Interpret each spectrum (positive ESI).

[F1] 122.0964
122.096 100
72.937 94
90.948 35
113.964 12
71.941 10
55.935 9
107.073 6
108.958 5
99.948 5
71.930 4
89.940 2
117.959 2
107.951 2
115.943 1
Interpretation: Best ion formula, uncertain: C8H12N+. Much of the strong signal is not assigned to this ion. Eluted at 3 s.

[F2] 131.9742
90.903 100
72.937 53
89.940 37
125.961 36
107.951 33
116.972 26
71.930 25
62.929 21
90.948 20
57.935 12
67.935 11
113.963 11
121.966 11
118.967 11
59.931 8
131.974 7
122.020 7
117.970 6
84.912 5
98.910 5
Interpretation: Likely inorganic or metal-containing ion. Estimated probability 0.80. Eluted at 3 s.

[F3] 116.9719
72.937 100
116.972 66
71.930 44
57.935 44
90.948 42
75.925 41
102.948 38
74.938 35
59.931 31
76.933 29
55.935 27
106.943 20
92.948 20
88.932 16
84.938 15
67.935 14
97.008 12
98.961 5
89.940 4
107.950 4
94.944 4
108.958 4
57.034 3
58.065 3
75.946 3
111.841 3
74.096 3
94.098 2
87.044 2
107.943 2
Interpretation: Likely inorganic or metal-containing ion. Estimated probability 0.80. Eluted at 3 s.

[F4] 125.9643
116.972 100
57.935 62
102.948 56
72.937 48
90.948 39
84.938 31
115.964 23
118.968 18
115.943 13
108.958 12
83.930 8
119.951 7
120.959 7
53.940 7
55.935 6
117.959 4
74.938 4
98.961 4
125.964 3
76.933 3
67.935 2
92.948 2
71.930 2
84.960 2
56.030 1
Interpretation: Likely inorganic or metal-containing ion. Estimated probability 0.80. Eluted at 4 s.

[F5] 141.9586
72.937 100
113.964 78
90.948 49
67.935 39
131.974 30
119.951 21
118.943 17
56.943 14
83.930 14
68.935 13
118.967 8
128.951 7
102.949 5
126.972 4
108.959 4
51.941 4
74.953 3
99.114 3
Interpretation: Likely inorganic or metal-containing ion. Estimated probability 0.80. Eluted at 7 s.

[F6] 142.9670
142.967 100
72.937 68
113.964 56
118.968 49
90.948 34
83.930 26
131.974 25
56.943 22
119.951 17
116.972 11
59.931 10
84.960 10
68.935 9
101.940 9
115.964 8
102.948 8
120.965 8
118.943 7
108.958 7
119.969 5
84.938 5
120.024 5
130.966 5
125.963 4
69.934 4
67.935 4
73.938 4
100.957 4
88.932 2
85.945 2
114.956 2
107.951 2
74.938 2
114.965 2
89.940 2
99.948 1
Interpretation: Likely inorganic or metal-containing ion. Estimated probability 0.80. Eluted at 7 s.

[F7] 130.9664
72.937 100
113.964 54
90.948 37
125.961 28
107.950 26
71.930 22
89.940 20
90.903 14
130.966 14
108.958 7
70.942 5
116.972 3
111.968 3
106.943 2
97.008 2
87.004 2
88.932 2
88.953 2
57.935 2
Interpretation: Likely inorganic or metal-containing ion. Estimated probability 0.80. Eluted at 8 s.

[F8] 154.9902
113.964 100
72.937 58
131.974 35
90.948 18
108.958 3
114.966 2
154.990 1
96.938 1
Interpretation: Likely inorganic or metal-containing ion. Estimated probability 0.80. Eluted at 9 s.

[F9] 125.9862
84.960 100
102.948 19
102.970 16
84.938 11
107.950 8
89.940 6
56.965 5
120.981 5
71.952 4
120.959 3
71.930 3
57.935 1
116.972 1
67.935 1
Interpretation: Likely inorganic or metal-containing ion. Estimated probability 0.80. Eluted at 9 s.

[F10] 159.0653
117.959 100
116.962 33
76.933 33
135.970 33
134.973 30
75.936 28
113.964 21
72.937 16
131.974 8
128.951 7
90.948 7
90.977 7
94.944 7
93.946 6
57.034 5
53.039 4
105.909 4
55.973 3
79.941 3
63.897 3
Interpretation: Likely inorganic or metal-containing ion. Estimated probability 0.80. Eluted at 13 s.

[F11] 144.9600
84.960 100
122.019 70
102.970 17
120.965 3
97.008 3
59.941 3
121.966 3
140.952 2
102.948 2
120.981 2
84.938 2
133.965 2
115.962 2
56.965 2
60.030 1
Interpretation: Likely inorganic or metal-containing ion. Estimated probability 0.80. Eluted at 15 s.

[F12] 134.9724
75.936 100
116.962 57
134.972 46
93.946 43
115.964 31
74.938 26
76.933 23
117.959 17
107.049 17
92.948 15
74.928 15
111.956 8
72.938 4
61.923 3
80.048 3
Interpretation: Likely inorganic or metal-containing ion. Estimated probability 0.80. Eluted at 15 s.

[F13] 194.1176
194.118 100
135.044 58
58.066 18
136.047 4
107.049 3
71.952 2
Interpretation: [M]+ of C11H16NO2; a weak lead is (4-carboxyphenyl)methyl-trimethylazanium, C[N+](C)(C)Cc1ccc(C(=O)O)cc1 or something close to it. Estimated probability 0.52. Eluted at 18 s.
Peak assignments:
194.118 = C11H16NO2+ (precursor)
135.044 = C8H7O2+ loss of C3H9N
107.049 = C7H7O+ loss of C4H9NO
58.066 = C3H8N+ loss of C8H8O2
Chance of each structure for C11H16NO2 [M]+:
(4-carboxyphenyl)methyl-trimethylazanium, C[N+](C)(C)Cc1ccc(C(=O)O)cc1 35%
(3-carboxyphenyl)methyl-trimethylazanium, C[N+](C)(C)Cc1cccc(C(=O)O)c1 6%
something else 59%

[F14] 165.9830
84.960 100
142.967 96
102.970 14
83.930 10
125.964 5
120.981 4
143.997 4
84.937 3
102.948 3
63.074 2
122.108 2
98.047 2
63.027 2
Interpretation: Likely inorganic or metal-containing ion. Estimated probability 0.80. Eluted at 18 s.

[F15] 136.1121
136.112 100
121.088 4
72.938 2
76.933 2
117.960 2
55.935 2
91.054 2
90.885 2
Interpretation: Composition C9H14N+; not identified further. Eluted at 26 s.

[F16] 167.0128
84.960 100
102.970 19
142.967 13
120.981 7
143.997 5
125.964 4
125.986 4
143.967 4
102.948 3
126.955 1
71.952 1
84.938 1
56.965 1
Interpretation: Likely inorganic or metal-containing ion. Estimated probability 0.80. Eluted at 30 s.

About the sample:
Acquired on: Q Exactive
Run type: blank
Method: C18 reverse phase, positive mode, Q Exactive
Data set: CMI - SEED - Cecum Metabolomics
Accession: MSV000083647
